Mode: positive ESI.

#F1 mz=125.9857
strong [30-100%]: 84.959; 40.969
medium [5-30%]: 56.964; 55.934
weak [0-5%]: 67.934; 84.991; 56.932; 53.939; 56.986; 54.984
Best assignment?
Likely inorganic or metal-containing ion. Estimated probability 0.80. Eluted at 0.3 min.

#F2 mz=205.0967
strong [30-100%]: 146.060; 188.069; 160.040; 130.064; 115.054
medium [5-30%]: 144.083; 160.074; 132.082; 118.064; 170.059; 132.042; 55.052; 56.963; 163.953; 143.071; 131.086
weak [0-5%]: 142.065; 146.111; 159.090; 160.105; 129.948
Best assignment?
Likely formula C11H12N2O2 ([M+H]+, ion C11H13N2O2+). Estimated probability 1.00. Eluted at 0.7 min.
Peak formulas, by exact mass: 188.069 = C11H10NO2+ (loss of NH3) | 170.059 = C11H8NO+ (loss of H2O + NH3) | 160.040 = C9H6NO2+ (loss of C2H7N) | 159.090 = C10H11N2+ (loss of CH2O2) | 146.060 = C9H8NO+ (loss of C2H5NO) | 142.065 = C10H8N+ (loss of CH5NO2) | 131.086 = C10H11+ (loss of CH2N2O2) | 130.064 = C9H8N+ (loss of C2H5NO2) | 118.064 = C8H8N+ (loss of C3H5NO2) | 115.054 = C9H7+ (loss of C2H6N2O2)
Chance of each structure for C11H12N2O2 [M+H]+: Tryptophan, NC(Cc1c[nH]c2ccccc12)C(=O)O 30% | something else 70%

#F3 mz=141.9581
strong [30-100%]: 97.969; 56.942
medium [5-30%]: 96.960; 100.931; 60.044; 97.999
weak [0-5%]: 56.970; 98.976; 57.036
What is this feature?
Likely inorganic or metal-containing ion. Estimated probability 0.80. Eluted at 0.4 min.

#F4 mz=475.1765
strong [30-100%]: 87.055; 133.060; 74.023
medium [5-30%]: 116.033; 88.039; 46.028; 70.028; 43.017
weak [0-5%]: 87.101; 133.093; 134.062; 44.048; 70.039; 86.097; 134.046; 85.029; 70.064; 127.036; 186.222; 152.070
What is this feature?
Small ions: 116.033 C4H6NO3+, 88.039 C3H6NO2+, 87.055 C3H7N2O+, 74.023 C2H4NO2+, 70.028 C3H4NO+, 43.017 C2H3O+. Eluted at 0.5 min.

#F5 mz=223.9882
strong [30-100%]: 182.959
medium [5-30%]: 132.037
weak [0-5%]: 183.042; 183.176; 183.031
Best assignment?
Likely inorganic or metal-containing ion. A better scan would help confirm this. Estimated probability 0.78. Eluted at 0.4 min.

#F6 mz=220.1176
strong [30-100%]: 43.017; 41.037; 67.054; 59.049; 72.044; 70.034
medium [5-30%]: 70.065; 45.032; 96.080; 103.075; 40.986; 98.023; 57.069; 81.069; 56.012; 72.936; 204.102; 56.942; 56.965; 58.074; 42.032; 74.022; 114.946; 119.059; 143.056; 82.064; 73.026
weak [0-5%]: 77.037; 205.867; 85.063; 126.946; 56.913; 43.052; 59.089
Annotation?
Likely pantothenic acid, CC(C)(CO)C(O)C(=O)NCCC(=O)O (C9H17NO5, [M+H]+). Estimated probability 0.78. Eluted at 0.6 min.
Peak formulas, by exact mass: 103.075 = C5H11O2+ | 98.023 = C4H4NO2+ | 96.080 = C6H10N+ | 85.063 = C5H9O+ | 82.064 = C5H8N+ | 81.069 = C6H9+ | 72.044 = C3H6NO+ | 70.065 = C4H8N+ | 67.054 = C5H7+ | 59.049 = C3H7O+ | 57.069 = C4H9+ | 56.012 = C2H2NO+ | 45.032 = C2H5O+ | 43.017 = C2H3O+ | 41.037 = C3H5+
Chance of each structure for C9H17NO5 [M+H]+: pantothenic acid, CC(C)(CO)C(O)C(=O)NCCC(=O)O 78% | 3-[(3,5-dihydroxy-3-methylpentanoyl)amino]propanoic acid, CC(O)(CCO)CC(=O)NCCC(=O)O 8% | 3-[(2,4-dihydroxy-4-methylpentanoyl)amino]propanoic acid, CC(C)(O)CC(O)C(=O)NCCC(=O)O 3% | something else 11%

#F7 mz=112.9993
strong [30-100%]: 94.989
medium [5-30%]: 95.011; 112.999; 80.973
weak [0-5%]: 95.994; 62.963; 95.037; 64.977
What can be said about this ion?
Likely Methyl dihydrogen phosphate, COP(=O)(O)O (CH5O4P, [M+H]+). Class: Organic phosphoric acids and derivatives. Estimated probability 0.79. Eluted at 0.5 min.
Peak formulas, by exact mass: 112.999 = CH6O4P+ precursor | 94.989 = CH4O3P+ (loss of H2O) | 80.973 = H2O3P+ (loss of CH4O)
Chance of each structure for CH5O4P [M+H]+: Methyl dihydrogen phosphate, COP(=O)(O)O 79% | something else 21%

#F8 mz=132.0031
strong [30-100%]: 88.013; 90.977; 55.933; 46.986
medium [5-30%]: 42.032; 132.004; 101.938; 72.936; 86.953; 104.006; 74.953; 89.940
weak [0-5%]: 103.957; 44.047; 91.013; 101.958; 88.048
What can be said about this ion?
Likely salt cluster ion: C3H4NO2Na2+. A better scan would help confirm this. Estimated probability 0.95. Eluted at 0.2 min.

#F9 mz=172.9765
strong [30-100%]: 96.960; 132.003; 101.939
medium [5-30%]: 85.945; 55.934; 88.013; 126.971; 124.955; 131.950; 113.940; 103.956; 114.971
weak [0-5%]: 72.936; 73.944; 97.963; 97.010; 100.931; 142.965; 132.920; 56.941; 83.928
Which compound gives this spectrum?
Likely inorganic or metal-containing ion. Estimated probability 0.80. Eluted at 0.0 min.

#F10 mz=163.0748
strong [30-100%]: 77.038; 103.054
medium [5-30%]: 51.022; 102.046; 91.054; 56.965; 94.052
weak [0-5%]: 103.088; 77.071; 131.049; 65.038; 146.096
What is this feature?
[M+H]+ of C10H10O2; a weak lead is Methylcinnamate, COC(=O)C=Cc1ccccc1 or something close to it. Estimated probability 0.54. Eluted at 0.6 min.
Peak formulas, by exact mass: 131.049 = C9H7O+ (loss of CH4O) | 103.054 = C8H7+ (loss of C2H4O2) | 91.054 = C7H7+ (loss of C3H4O2) | 77.038 = C6H5+ (loss of C4H6O2) | 51.022 = C4H3+
Chance of each structure for C10H10O2 [M+H]+: Methylcinnamate, COC(=O)C=Cc1ccccc1 40% | something else 60%

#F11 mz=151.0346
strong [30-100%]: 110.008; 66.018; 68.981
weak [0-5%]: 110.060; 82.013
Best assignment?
Tentative composition C3H7N2O5+. This ion alone may not settle the call. Estimated probability 0.73. Eluted at 0.4 min.
Peak formulas, by exact mass: 110.008 = CH4NO5+ (loss of C2H3N)

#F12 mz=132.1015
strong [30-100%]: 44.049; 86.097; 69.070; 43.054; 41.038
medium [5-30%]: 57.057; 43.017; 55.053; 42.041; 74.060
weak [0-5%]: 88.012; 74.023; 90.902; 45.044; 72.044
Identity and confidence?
[M+H]+ of C6H13NO2; a weak lead is Leucine, CC(C)CC(N)C(=O)O or something close to it. Class: Carboxylic acids and derivatives. Estimated probability 0.63. Eluted at 0.5 min.
Peak formulas, by exact mass: 86.097 = C5H12N+ (loss of CH2O2) | 74.060 = C3H8NO+ (loss of C3H6O) | 74.023 = C2H4NO2+ (loss of C4H10) | 72.044 = C3H6NO+ (loss of C3H8O) | 69.070 = C5H9+ (loss of CH5NO2) | 55.053 = C4H7+ (loss of C2H7NO2) | 44.049 = C2H6N+ (loss of C4H8O2) | 43.054 = C3H7+ (loss of C3H7NO2) | 43.017 = C2H3O+ (loss of C4H11NO) | 41.038 = C3H5+ (loss of C3H9NO2)
Chance of each structure for C6H13NO2 [M+H]+: Leucine, CC(C)CC(N)C(=O)O 63% | Isoleucine, CCC(C)C(N)C(=O)O 13% | something else 24%

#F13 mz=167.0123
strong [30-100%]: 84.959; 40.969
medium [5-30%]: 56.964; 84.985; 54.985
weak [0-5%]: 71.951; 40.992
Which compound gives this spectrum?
Likely inorganic or metal-containing ion. Estimated probability 0.80. Eluted at 0.4 min.

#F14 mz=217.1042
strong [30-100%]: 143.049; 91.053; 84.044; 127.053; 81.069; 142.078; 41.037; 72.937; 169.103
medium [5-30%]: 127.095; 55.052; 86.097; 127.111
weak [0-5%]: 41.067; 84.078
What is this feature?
Precursor loses C6H10O5 to 55.052. Small ions: 91.053 C7H7+, 84.044 C4H6NO+. Commonly read as 91.053 (benzyl or tropylium), 84.044 (glutamate or glutamine fragment), though other structures fit. Eluted at 0.6 min.

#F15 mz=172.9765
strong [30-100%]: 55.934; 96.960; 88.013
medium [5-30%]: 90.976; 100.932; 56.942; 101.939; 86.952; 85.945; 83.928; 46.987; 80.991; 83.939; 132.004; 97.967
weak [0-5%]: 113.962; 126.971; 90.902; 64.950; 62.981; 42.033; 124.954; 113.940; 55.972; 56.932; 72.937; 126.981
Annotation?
Likely inorganic or metal-containing ion. Estimated probability 0.80. Eluted at 0.4 min.

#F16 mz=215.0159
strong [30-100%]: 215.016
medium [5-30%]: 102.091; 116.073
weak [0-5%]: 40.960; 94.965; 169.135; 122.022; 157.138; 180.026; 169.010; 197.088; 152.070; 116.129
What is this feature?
Tentative composition C6H8NaO7+. This spectrum alone may not be enough to confirm it. Eluted at 0.6 min.

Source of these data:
Sample origin: Thapsia garganica
Preparation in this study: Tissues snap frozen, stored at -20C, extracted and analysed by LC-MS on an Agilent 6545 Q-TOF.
Dataset: Thapsia Chemical Defense
Repository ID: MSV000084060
